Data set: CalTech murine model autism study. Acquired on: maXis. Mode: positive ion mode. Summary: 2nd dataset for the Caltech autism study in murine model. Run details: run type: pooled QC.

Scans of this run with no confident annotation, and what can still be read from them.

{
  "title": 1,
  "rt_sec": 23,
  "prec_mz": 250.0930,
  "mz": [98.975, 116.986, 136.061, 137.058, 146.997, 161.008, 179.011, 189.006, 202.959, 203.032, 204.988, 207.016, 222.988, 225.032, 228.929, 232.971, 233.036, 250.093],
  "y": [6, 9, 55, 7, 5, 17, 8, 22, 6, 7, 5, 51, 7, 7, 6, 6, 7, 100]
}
Tentative composition C10H12N5O3+. This ion alone may not settle the call.

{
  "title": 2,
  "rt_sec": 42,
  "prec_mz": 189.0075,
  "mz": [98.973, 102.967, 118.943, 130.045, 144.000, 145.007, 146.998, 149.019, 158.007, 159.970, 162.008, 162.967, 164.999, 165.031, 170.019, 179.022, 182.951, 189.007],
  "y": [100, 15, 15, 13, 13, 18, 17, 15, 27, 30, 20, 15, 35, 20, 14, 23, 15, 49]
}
Tentative composition C6H6ClN2O3+. A better scan would help confirm this. Much of the strong signal is not assigned to this ion.

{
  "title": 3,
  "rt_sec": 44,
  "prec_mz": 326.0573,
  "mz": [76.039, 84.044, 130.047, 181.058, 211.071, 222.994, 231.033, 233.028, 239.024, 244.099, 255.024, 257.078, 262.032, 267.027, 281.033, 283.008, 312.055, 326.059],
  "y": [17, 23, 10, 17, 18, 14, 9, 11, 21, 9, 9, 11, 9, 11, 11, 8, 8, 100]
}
Unassigned.

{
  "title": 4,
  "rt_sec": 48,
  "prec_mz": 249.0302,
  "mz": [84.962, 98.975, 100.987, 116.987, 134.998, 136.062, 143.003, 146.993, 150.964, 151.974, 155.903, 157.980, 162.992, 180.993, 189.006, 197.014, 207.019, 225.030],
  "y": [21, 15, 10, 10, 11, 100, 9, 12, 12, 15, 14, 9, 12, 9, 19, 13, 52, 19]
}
Precursor loses C2H2O to 207.019, C5H8O4 to 116.987.

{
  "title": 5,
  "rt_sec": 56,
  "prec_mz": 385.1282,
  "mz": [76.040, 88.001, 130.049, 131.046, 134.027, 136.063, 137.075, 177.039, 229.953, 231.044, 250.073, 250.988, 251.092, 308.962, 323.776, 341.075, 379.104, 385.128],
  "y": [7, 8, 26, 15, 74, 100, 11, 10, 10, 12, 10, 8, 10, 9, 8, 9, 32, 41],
  "annotation": ["C2H6NO2+", "", "C5H8NO3+", "C4H7N2O3+", "C4H8NO2S+ from *SCCC(N)C(=O)O", "", "", "", "", "C8H11N2O4S+ (loss of C6H10N4O)", "", "", "", "", "", "", "", "precursor"]
}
Likely S-adenosylhomocysteine, Nc1ncnc2c1ncn2C1OC(CSCCC(N)C(=O)O)C(O)C1O (C14H20N6O5S, [M+H]+). Likely class: 5'-deoxyribonucleosides.
Chance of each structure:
S-adenosylhomocysteine, Nc1ncnc2c1ncn2C1OC(CSCCC(N)C(=O)O)C(O)C1O as [M+H]+, p=0.78
C[S+](CCC(N)C(=O)O)C1OC(n2cnc3c(N)ncnc32)C(O)C1O as [M+H]+, p=0.03
none of these, p=0.19

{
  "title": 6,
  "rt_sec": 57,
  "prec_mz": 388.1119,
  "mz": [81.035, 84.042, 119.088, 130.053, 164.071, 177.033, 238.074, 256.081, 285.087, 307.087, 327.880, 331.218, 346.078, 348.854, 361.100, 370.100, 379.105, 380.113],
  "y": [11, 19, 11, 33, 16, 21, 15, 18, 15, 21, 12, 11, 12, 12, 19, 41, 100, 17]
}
Precursor loses H2O to 370.100, HCN to 361.100.

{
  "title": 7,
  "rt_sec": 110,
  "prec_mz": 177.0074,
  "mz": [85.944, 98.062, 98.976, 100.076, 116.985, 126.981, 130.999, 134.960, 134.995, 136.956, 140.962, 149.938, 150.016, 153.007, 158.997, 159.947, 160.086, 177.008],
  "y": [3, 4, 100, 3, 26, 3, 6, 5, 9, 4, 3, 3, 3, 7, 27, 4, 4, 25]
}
Likely inorganic or metal-containing ion.

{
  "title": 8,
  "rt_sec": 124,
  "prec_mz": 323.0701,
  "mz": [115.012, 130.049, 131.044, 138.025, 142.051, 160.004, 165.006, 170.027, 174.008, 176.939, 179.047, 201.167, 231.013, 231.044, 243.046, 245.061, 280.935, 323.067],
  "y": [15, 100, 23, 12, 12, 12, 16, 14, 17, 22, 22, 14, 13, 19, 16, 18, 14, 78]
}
Candidate ion formulas, none certain: C14H15N2O5S+, score 0.69. If right, neutral C14H14N2O5S, [M+H]+. If C14H15N2O5S+: main product ions: 231.044 C8H11N2O4S+, 170.027 C7H8NO2S+, 142.051 C6H8NO3+, 131.044 C4H7N2O3+, 130.049 C5H8NO3+, 115.012 C3H3N2O3+.

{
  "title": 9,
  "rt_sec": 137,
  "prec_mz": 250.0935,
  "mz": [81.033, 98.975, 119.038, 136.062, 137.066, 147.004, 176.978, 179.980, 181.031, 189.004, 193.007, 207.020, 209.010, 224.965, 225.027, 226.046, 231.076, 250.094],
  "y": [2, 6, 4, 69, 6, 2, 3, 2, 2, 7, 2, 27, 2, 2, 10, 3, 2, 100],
  "annotation": ["", "", "", "C5H6N5+ (loss of C5H6O3)", "", "", "", "", "", "", "", "", "", "", "", "", "", "precursor"]
}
C10H12N5O3+; most likely C10H11N5O3 as [M+H]+. No structure assigned. A better scan would help confirm this.

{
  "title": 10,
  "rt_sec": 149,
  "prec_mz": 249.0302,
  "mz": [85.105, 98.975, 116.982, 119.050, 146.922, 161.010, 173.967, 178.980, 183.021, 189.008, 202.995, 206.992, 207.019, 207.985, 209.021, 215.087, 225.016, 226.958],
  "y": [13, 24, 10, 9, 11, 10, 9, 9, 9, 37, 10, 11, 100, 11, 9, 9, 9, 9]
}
Precursor loses C2H2O to 207.019, C2H4O2 to 189.008.

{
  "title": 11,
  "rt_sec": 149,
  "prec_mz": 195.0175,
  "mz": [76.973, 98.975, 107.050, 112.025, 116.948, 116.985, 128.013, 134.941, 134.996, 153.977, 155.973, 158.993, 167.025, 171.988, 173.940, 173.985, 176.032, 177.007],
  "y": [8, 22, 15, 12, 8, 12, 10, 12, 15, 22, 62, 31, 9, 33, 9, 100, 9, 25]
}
Likely inorganic or metal-containing ion. A better scan would help confirm this.

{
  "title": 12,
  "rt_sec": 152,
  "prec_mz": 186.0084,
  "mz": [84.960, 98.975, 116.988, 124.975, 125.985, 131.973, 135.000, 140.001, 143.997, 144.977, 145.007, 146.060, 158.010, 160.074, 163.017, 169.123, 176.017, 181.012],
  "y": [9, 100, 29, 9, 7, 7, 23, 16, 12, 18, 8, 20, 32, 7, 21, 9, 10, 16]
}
Likely calcium adduct ion: CaC6H7N2ONa+.

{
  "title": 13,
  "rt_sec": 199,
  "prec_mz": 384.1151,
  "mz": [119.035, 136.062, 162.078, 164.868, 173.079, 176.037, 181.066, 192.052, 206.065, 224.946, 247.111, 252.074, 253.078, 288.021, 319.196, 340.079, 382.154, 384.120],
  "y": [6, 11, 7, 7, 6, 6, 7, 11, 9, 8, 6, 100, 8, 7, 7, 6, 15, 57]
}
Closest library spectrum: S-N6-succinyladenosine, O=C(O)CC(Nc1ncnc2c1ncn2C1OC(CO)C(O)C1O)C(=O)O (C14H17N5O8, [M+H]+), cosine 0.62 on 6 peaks; too weak to name it. Precursor loses C5H8O4 to 252.074.

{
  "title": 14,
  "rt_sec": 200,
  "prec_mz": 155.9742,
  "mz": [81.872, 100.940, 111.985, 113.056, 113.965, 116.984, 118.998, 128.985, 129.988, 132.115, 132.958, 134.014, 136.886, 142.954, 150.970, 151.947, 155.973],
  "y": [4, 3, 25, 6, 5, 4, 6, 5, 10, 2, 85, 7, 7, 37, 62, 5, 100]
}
Likely inorganic or metal-containing ion.

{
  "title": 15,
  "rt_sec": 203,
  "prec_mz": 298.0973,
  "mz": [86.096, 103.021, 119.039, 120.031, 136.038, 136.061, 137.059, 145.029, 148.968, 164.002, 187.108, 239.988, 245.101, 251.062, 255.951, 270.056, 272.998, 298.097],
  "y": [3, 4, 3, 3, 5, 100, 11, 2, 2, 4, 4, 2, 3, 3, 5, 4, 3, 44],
  "annotation": ["", "", "", "", "", "C5H6N5+ (loss of C6H10O3S)", "C8H9O2+ (loss of C3H7N5OS)", "", "", "", "", "", "", "", "", "", "", "precursor"]
}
Tentatively 5'-methylthioadenosine, CSCC1OC(n2cnc3c(N)ncnc32)C(O)C1O or a related isomer (C11H15N5O3S, [M+H]+).
Chance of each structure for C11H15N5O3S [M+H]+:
5'-methylthioadenosine, CSCC1OC(n2cnc3c(N)ncnc32)C(O)C1O, p=0.35
none of these, p=0.65
